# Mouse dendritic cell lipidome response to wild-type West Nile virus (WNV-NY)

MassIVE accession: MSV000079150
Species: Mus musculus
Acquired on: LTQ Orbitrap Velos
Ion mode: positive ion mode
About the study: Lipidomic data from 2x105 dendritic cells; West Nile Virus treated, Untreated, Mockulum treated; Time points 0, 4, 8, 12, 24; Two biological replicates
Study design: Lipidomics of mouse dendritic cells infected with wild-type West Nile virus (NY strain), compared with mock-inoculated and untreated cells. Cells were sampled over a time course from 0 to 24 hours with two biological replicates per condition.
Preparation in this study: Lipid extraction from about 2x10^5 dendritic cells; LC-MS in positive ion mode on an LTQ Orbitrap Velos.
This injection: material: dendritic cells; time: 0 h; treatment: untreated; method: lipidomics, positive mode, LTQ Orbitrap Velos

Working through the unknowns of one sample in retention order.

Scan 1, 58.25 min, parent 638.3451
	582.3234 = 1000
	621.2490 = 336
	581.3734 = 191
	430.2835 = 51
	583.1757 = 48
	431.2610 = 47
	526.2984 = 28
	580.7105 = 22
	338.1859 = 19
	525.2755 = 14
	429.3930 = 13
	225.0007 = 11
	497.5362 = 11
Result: Best ion formula, uncertain: C33H54NO7P2+. Another ion of the same compound would help confirm this. Estimated probability 0.61.

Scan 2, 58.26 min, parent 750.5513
	390.2783 = 1000 C20H41NO4P+
	364.2842 = 764
	387.3174 = 384
	732.6002 = 281
	361.3250 = 226
	609.5792 = 91
	392.3759 = 27
	365.2698 = 26
	391.3672 = 21
	266.2963 = 19
	184.1263 = 19
	292.3514 = 17
	733.5435 = 14
	386.3597 = 10
	366.3065 = 10
	663.5923 = 10
Result: Ion formula C43H77NO7P+; adduct and structure open. This scan alone may not settle the call. Estimated probability 0.97.

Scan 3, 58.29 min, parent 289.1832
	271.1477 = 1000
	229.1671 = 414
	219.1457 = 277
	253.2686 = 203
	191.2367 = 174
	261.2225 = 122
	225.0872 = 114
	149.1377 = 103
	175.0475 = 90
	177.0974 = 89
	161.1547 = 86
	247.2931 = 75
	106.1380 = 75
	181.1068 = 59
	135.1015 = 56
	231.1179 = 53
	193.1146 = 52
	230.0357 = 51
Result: Best ion formula, uncertain: C18H25O3+. This scan alone may not settle the call. Much of the strong signal is not assigned to this ion.

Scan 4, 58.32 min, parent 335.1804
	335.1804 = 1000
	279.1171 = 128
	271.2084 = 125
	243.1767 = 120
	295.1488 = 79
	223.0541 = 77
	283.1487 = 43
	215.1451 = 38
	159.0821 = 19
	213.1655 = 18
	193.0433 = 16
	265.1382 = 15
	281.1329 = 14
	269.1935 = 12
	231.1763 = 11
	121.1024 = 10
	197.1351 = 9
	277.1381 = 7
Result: Mass differences fit C4H8 to 279.1171. Ranked ion formulas (unconfirmed): C20H28ClO2+, score 0.16.

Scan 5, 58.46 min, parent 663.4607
	495.2717 = 1000 C30H40O4P+
	551.3344 = 932 C34H48O4P+
	607.3976 = 302 C38H56O4P+
	439.2076 = 118 C26H32O4P+
	663.4559 = 31 C42H64O4P+ precursor
	217.0206 = 19
Result: Likely Tris(2,4-di-tert-butylphenyl)phosphate, CC(C)(C)c1ccc(OP(=O)(Oc2ccc(C(C)(C)C)cc2C(C)(C)C)Oc2ccc(C(C)(C)C)cc2C(C)(C)C)c(C(C)(C)C)c1 (C42H63O4P, [M+H]+). Estimated probability 0.80.
Ranked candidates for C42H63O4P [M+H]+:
0.80 Tris(2,4-di-tert-butylphenyl)phosphate, CC(C)(C)c1ccc(OP(=O)(Oc2ccc(C(C)(C)C)cc2C(C)(C)C)Oc2ccc(C(C)(C)C)cc2C(C)(C)C)c(C(C)(C)C)c1
0.04 tris(3,5-ditert-butylphenyl) phosphate, CC(C)(C)c1cc(OP(=O)(Oc2cc(C(C)(C)C)cc(C(C)(C)C)c2)Oc2cc(C(C)(C)C)cc(C(C)(C)C)c2)cc(C(C)(C)C)c1
0.16 not listed

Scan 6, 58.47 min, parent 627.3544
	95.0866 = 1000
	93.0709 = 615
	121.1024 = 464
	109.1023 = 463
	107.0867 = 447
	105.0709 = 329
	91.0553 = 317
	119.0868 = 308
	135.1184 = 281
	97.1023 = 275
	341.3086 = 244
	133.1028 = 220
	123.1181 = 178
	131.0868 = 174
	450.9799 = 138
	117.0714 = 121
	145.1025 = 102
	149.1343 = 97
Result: Fragments with one fitting formula: 149.1343 C11H17+, 117.0714 C9H9+, 97.1023 C7H13+. Ranked ion formulas (unconfirmed): C36H51O9+, score 0.10.

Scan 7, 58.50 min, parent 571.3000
	459.1716 = 1000 C19H34NaO7P2+
	515.2351 = 193 C23H42NaO7P2+
	403.1079 = 144 C15H26NaO7P2+
	458.1768 = 78
	402.1147 = 13
	571.2974 = 11 C27H50NaO7P2+ precursor
Result: [M+Na]+ of C27H50O7P2; a weak lead is Belfosdil, CCCCOP(=O)(CC(CCOc1ccccc1)CP(=O)(OCCCC)OCCCC)OCCCC or something close to it. Estimated probability 0.64.
Ranked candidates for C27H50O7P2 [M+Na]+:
0.29 Belfosdil, CCCCOP(=O)(CC(CCOc1ccccc1)CP(=O)(OCCCC)OCCCC)OCCCC
0.71 not listed

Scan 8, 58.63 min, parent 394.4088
	394.4081 = 1000 C26H52NO+ precursor
	97.1022 = 182 C7H13+
	95.0866 = 121 C7H11+
	111.1181 = 113 C8H15+
	114.0925 = 111 C6H12NO+
	109.1023 = 109 C8H13+
	135.1182 = 107 C10H15+
	149.1340 = 90 C11H17+
	128.1083 = 90 C7H14NO+
	121.1024 = 85 C9H13+
	123.1181 = 73 C9H15+
	163.1499 = 69 C12H19+
	100.0768 = 65 C5H10NO+
	142.1241 = 64 C8H16NO+
	111.0817 = 58 C7H11O+
	156.1399 = 56 C9H18NO+
	139.1131 = 54 C9H15O+
	125.0974 = 51 C8H13O+
Result: Likely formula C26H51NO ([M+H]+, ion C26H52NO+). Estimated probability 0.95.

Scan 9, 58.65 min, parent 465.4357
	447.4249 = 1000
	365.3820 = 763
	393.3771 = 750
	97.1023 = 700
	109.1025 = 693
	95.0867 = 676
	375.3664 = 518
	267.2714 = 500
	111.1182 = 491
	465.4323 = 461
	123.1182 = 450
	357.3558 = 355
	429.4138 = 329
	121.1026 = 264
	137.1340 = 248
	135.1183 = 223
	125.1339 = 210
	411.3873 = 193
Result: Mass differences fit H2O to 447.4249, 2 H2O to 429.4138. Ranked ion formulas (unconfirmed): C30H57O3+, score 0.83. Assuming C30H57O3+: peaks explained: 447.4249 C30H55O2+, 429.4138 C30H53O+, 411.3873 C26H51O3+, 393.3771 C26H49O2+, 375.3664 C26H47O+, 365.3820 C25H49O+, 267.2714 C18H35O+, 137.1340 C10H17+, 135.1183 C10H15+, 125.1339 C9H17+, 123.1182 C9H15+, 121.1026 C9H13+, 111.1182 C8H15+, 109.1025 C8H13+, 97.1023 C7H13+, 95.0867 C7H11+.

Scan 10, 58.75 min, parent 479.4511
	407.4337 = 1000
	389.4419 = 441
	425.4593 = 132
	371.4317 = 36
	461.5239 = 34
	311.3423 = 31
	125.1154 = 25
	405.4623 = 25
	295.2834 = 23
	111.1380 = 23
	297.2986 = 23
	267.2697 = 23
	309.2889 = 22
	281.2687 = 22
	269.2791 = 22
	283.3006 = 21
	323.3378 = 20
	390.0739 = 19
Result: Best ion formula, uncertain: C31H59O3+. This scan alone may not settle the call. Much of the strong signal is not assigned to this ion.

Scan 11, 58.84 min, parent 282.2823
	282.2821 = 1000 C18H36NO+ precursor
	247.2446 = 297 C18H31+
	265.2554 = 268 C18H33O+
	97.1022 = 143 C7H13+
	114.0926 = 110 C6H12NO+
	135.1182 = 93 C10H15+
	111.1180 = 91 C8H15+
	128.1083 = 91 C7H14NO+
	149.1339 = 82 C11H17+
	95.0865 = 76 C7H11+
	109.1023 = 67 C8H13+
	163.1499 = 61
	142.1241 = 60 C8H16NO+
	100.0768 = 59 C5H10NO+
	121.1024 = 57 C9H13+
	156.1398 = 53 C9H18NO+
	125.0974 = 46 C8H13O+
	111.0816 = 45 C7H11O+
Result: Tentatively the lipid FA 18:1 amide (C18H35NO, [M+H]+). Estimated probability 0.53.

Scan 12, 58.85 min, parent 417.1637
	417.1631 = 1000 C19H31O6P2+ precursor
	117.0112 = 929
	361.1003 = 322 C15H23O6P2+
	165.0329 = 234
	147.0221 = 213 C5H8O3P+
	229.0048 = 148 C5H11O6P2+
	147.1184 = 98 C11H15+
	305.0368 = 80 C11H15O6P2+
	387.1530 = 70 C18H29O5P2+
	331.0892 = 64 C14H21O5P2+
	210.9939 = 52 C5H9O5P2+
	215.0856 = 36
	159.0223 = 27
	223.0543 = 21
	199.0474 = 20
	181.0364 = 19
	271.2082 = 16
	215.1462 = 16
Result: [M+H]+ of C19H30O6P2; a weak lead is CC(C)(C)c1ccc(OP2OCC3(COP(O)OC3)CO2)c(C(C)(C)C)c1 or something close to it. Estimated probability 0.52.
Ranked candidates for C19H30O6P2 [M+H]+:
0.35 CC(C)(C)c1ccc(OP2OCC3(COP(O)OC3)CO2)c(C(C)(C)C)c1
0.03 CC(C)(C)c1cccc(C(C)(C)C)c1OP1OCC2(COP(O)OC2)CO1 (in silico)
0.62 not listed

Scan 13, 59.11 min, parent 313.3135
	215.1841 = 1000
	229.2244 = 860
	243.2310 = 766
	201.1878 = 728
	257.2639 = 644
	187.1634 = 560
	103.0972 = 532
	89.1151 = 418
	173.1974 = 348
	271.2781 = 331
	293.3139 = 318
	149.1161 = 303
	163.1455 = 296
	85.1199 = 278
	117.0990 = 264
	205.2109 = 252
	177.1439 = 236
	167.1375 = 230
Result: Ion formula C20H41O2+; adduct and structure open. This scan alone may not settle the call. Much of the strong signal is not assigned to this ion.

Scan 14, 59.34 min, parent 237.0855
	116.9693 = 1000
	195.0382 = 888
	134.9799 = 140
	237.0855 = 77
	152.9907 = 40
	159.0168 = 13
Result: Probably not a sample metabolite as such: calcium adduct ion, CaC8H21O3S+. Estimated probability 0.93.

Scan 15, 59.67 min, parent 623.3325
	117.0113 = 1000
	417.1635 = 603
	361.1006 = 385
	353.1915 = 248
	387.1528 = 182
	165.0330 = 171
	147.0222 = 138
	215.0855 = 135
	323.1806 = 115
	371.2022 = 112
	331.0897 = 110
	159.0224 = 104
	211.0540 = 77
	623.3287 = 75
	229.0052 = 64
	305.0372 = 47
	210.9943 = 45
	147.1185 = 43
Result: Ranked ion formulas (unconfirmed): C33H53O7P2+, score 0.18.
